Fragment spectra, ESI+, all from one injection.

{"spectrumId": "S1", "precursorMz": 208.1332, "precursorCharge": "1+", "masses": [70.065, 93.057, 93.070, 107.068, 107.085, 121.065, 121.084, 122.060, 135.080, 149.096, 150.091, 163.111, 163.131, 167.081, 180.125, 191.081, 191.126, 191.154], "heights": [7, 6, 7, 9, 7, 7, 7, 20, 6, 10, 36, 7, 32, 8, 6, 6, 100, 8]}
Ion formula probably C12H18NO2+. Some main peaks are unassigned, so the spectrum may be mixed. It comes off at 158 s.

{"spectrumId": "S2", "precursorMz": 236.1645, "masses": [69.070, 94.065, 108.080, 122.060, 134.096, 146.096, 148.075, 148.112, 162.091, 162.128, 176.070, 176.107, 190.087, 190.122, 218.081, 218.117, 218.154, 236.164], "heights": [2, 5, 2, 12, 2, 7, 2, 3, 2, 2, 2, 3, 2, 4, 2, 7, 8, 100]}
Ion formula probably C14H22NO2+. Estimated probability 0.89. It comes off at 161 s.
Assigned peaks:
  m/z 69.070 C5H9+ (C9H13NO2 lost)
  m/z 94.065 C6H8N+ (C8H14O2 lost)
  m/z 108.080 C7H10N+ (C7H12O2 lost)
  m/z 122.060 C7H8NO+ (C7H14O lost)
  m/z 134.096 C9H12N+ (C5H10O2 lost)
  m/z 146.096 C10H12N+ (C4H10O2 lost)
  m/z 148.075 C9H10NO+ (C5H12O lost)
  m/z 148.112 C10H14N+ (C4H8O2 lost)
  m/z 162.091 C10H12NO+ (C4H10O lost)
  m/z 162.128 C11H16N+ (C3H6O2 lost)
  m/z 176.107 C11H14NO+ (C3H8O lost)
  m/z 190.122 C12H16NO+ (C2H6O lost)
  m/z 218.154 C14H20NO+ (H2O lost)
  m/z 236.164 C14H22NO2+ precursor

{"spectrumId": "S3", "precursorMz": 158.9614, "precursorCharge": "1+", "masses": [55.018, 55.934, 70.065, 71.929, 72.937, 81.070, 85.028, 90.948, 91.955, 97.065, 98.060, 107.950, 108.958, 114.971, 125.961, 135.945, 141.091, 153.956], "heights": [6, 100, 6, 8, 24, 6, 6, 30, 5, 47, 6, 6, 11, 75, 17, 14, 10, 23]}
Reads as inorganic or metal-containing ion. Estimated probability 0.80. It comes off at 162 s.

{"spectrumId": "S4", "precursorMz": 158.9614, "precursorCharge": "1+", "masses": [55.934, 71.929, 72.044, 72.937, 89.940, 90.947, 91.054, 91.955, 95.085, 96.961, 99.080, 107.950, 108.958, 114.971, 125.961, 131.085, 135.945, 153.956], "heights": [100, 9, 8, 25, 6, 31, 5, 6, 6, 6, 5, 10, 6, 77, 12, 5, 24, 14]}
Reads as inorganic or metal-containing ion. Estimated probability 0.80. It comes off at 169 s.

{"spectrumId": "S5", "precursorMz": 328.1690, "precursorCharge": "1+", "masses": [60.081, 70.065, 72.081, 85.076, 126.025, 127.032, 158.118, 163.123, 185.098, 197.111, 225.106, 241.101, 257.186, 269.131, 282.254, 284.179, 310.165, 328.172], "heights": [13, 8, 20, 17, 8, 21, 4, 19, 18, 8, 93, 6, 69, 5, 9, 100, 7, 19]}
Precursor loses CO2 to 284.179. Formula candidates: C15H26N3O3S+ (score 0.70, explains 83%). The first would be C15H25N3O3S as [M+H]+. Assuming C15H26N3O3S+: assigned ions: 284.179 C14H26N3OS+, 269.131 C13H21N2O2S+, 257.186 C13H25N2O3+, 241.101 C11H17N2O2S+, 225.106 C11H17N2OS+, 197.111 C10H17N2S+, 163.123 C10H15N2+, 158.118 C8H16NO2+, 127.032 C5H7N2S+, 85.076 C4H9N2+, 72.081 C4H10N+, 70.065 C4H8N+, 60.081 C3H10N+. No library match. It comes off at 170 s.

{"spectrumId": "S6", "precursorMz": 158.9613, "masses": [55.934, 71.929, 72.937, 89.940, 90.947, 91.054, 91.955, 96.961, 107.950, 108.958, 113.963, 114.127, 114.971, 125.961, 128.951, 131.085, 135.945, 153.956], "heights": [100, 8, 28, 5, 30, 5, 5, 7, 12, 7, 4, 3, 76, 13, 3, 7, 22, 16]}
Reads as inorganic or metal-containing ion. Estimated probability 0.80. It comes off at 175 s.

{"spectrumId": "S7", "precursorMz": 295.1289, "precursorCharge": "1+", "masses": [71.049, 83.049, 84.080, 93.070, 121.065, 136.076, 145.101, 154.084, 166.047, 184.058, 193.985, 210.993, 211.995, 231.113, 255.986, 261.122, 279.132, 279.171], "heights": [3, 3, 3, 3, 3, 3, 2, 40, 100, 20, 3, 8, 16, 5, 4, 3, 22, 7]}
Ion formula C14H19N2O5+; adduct and structure open. Another ion of the same compound would help confirm this. Some main peaks are unassigned, so the spectrum may be mixed. It comes off at 177 s.

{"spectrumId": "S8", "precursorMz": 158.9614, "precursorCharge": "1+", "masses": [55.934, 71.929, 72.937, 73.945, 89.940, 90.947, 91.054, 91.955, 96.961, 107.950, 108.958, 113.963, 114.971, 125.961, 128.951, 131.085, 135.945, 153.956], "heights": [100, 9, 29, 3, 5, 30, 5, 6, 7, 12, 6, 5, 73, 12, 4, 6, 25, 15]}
Reads as inorganic or metal-containing ion. Estimated probability 0.80. It comes off at 182 s.

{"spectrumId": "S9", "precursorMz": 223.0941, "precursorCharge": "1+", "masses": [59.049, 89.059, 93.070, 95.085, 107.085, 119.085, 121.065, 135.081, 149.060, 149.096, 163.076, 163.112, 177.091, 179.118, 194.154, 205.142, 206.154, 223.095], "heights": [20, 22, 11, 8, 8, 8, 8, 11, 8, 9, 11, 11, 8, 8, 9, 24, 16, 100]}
Fragments with one fitting formula: 107.085 C8H11+, 95.085 C7H11+, 93.070 C7H9+, 89.059 C4H9O2+, 59.049 C3H7O+. Possible markers: 89.059 (polyethylene glycol unit). Formula: undetermined. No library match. It comes off at 184 s.

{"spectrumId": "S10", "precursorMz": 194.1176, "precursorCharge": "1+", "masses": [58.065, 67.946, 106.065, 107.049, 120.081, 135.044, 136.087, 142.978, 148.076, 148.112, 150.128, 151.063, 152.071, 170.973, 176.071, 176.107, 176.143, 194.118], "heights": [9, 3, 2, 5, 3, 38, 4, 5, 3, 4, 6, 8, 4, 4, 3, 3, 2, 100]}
Likely formula C11H15NO2 ([M+H]+, ion C11H16NO2+). Estimated probability 0.79. It comes off at 185 s.
Assigned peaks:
  m/z 58.065 C3H8N+ (C8H8O2 lost)
  m/z 106.065 C7H8N+ (C4H8O2 lost)
  m/z 107.049 C7H7O+ (C4H9NO lost)
  m/z 120.081 C8H10N+ (C3H6O2 lost)
  m/z 135.044 C8H7O2+ (C3H9N lost)
  m/z 148.076 C9H10NO+ (C2H6O lost)
  m/z 148.112 C10H14N+ (CH2O2 lost)
  m/z 150.128 C10H16N+ (CO2 lost)
  m/z 151.063 C8H9NO2+•
  m/z 152.071 C8H10NO2+ (C3H6 lost)
  m/z 176.107 C11H14NO+ (H2O lost)
  m/z 194.118 C11H16NO2+ precursor

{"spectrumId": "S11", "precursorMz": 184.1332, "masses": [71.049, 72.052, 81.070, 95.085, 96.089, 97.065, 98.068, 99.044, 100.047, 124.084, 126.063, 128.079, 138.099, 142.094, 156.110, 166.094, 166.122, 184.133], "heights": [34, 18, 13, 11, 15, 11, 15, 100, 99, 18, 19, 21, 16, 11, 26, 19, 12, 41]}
Likely formula C10H17NO2 ([M+H]+, ion C10H18NO2+). It comes off at 186 s.

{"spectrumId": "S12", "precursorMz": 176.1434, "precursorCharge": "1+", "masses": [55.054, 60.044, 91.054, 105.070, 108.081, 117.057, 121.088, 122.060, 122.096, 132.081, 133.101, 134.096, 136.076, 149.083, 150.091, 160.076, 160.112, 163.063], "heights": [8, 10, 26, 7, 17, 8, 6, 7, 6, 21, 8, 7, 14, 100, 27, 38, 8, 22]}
Ion formula probably C12H18N+. The call may need more than this one scan. Some main peaks are unassigned, so the spectrum may be mixed. It comes off at 187 s.

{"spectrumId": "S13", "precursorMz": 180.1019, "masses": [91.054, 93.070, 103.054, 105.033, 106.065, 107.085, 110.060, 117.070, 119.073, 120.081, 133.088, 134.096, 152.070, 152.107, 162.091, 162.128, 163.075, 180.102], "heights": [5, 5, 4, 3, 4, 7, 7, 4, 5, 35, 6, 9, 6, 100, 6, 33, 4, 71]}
[M+H]+ of C10H13NO2; a weak lead is fusaric acid, CCCCc1ccc(C(=O)O)nc1 or something close to it. Estimated probability 0.70. It comes off at 187 s.
Possible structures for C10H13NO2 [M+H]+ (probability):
  fusaric acid, CCCCc1ccc(C(=O)O)nc1: 30%
  not listed: 70%
Assigned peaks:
  m/z 91.054 C7H7+ (C3H7NO2 lost)
  m/z 93.070 C7H9+ (C3H5NO2 lost)
  m/z 107.085 C8H11+ (C2H3NO2 lost)
  m/z 110.060 C6H8NO+ (C4H6O lost)
  m/z 120.081 C8H10N+ (C2H4O2 lost)
  m/z 134.096 C9H12N+ (CH2O2 lost)
  m/z 152.070 C8H10NO2+ (C2H4 lost)
  m/z 152.107 C9H14NO+ (CO lost)
  m/z 162.091 C10H12NO+ (H2O lost)
  m/z 180.102 C10H14NO2+ precursor

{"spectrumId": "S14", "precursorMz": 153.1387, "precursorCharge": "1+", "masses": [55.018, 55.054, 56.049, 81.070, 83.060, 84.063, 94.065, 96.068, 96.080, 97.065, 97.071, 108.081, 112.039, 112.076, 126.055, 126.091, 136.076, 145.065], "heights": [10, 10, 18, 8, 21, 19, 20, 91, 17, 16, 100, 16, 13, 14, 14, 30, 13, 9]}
Ion formula probably C9H17N2+. Some main peaks are unassigned, so the spectrum may be mixed. It comes off at 189 s.

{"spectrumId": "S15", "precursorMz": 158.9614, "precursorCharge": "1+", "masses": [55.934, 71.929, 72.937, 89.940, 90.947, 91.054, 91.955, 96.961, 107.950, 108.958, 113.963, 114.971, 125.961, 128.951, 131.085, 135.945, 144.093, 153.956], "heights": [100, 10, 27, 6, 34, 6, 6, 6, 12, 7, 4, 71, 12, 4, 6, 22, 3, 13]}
Reads as inorganic or metal-containing ion. Estimated probability 0.80. It comes off at 189 s.

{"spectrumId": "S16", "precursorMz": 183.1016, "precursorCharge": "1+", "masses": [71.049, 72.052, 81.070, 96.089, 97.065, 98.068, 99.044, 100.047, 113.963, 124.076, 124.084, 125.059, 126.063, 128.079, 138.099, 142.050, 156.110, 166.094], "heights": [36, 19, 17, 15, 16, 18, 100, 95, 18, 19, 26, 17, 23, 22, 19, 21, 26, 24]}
Ion formula C10H15O3+; adduct and structure open. May be an in-source fragment. Some main peaks are unassigned, so the spectrum may be mixed. It comes off at 191 s.

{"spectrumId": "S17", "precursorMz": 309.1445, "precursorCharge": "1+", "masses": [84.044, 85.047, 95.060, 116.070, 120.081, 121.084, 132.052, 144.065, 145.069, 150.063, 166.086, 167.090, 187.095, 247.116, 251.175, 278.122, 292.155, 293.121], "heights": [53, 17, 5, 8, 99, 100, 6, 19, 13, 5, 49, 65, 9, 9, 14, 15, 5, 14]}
Likely formula C15H20N2O5 ([M+H]+, ion C15H21N2O5+). Some main peaks are unassigned, so the spectrum may be mixed. It comes off at 194 s.

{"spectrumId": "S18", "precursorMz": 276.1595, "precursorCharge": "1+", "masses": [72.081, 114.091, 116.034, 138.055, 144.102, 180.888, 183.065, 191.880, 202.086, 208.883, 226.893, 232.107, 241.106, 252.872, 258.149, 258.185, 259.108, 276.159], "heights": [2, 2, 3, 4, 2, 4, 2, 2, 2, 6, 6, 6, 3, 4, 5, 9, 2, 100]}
Ion formula probably C16H22NO3+. The call may need more than this one scan. It comes off at 194 s.

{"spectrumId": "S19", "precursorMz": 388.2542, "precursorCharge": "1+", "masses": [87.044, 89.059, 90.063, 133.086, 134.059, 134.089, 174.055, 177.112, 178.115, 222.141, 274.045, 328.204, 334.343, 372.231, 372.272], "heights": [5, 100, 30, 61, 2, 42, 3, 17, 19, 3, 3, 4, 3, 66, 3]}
Likely Octaethylene glycol, OCCOCCOCCOCCOCCOCCOCCOCCO (C16H34O9, [M+NH4]+). Likely class: Organooxygen compounds. Estimated probability 0.79. It comes off at 196 s.
Possible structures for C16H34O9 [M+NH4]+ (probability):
  Octaethylene glycol, OCCOCCOCCOCCOCCOCCOCCOCCO: 79%
  not listed: 21%
Assigned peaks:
  m/z 87.044 C4H7O2+
  m/z 89.059 C4H9O2+
  m/z 133.086 C6H13O3+
  m/z 177.112 C8H17O4+

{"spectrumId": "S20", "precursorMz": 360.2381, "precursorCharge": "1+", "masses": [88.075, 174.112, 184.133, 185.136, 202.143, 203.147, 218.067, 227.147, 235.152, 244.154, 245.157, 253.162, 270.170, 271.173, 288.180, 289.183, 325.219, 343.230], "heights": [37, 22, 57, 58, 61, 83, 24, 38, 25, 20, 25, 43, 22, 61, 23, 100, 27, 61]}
Ion formula C18H34NO6+; adduct and structure open. A better scan would help confirm this. Some main peaks are unassigned, so the spectrum may be mixed. It comes off at 196 s.

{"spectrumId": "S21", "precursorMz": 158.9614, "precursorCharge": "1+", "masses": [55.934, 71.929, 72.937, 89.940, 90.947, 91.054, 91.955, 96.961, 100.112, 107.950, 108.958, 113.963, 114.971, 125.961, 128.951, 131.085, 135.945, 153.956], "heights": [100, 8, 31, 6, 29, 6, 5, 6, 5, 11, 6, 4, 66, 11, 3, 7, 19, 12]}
Reads as inorganic or metal-containing ion. Estimated probability 0.80. It comes off at 196 s.

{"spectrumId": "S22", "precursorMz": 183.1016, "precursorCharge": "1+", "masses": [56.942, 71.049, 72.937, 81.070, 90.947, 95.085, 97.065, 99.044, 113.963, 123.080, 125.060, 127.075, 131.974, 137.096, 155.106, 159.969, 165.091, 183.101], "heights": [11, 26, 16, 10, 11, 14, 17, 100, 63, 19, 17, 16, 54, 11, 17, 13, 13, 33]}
Likely formula C10H14O3 ([M+H]+, ion C10H15O3+). Estimated probability 0.78. It comes off at 197 s.
Assigned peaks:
  m/z 71.049 C4H7O+ (C6H8O2 lost)
  m/z 81.070 C6H9+ (C4H6O3 lost)
  m/z 95.085 C7H11+ (C3H4O3 lost)
  m/z 97.065 C6H9O+ (C4H6O2 lost)
  m/z 99.044 C5H7O2+ (C5H8O lost)
  m/z 123.080 C8H11O+ (C2H4O2 lost)
  m/z 125.060 C7H9O2+ (C3H6O lost)
  m/z 127.075 C7H11O2+ (C3H4O lost)
  m/z 137.096 C9H13O+ (CH2O2 lost)
  m/z 155.106 C9H15O2+ (CO lost)
  m/z 165.091 C10H13O2+ (H2O lost)
  m/z 183.101 C10H15O3+ precursor

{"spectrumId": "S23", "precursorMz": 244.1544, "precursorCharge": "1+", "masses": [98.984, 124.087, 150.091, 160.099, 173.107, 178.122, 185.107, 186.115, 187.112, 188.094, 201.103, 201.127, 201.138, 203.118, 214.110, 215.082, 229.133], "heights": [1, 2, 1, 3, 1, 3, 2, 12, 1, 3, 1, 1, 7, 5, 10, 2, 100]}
Ion formula C12H22NO4+; adduct and structure open. A better scan would help confirm this. Some main peaks are unassigned, so the spectrum may be mixed. It comes off at 198 s.

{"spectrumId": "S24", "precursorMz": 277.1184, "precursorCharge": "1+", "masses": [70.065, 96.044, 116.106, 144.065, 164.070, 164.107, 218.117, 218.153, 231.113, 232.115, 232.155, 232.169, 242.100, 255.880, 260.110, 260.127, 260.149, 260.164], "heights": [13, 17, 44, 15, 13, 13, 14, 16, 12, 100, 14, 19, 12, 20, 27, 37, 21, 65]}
Ion formula probably C14H17N2O4+. A better scan would help confirm this. Some main peaks are unassigned, so the spectrum may be mixed. It comes off at 202 s.

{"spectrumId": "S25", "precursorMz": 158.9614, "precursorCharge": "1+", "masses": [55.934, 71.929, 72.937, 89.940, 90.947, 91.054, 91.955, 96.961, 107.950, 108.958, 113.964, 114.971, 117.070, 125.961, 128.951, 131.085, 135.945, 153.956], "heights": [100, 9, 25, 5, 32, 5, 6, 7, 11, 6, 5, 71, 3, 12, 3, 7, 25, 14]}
Reads as inorganic or metal-containing ion. Estimated probability 0.80. It comes off at 203 s.

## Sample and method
Instrument: Orbitrap Fusion Lumos
Material: algal extract
Method: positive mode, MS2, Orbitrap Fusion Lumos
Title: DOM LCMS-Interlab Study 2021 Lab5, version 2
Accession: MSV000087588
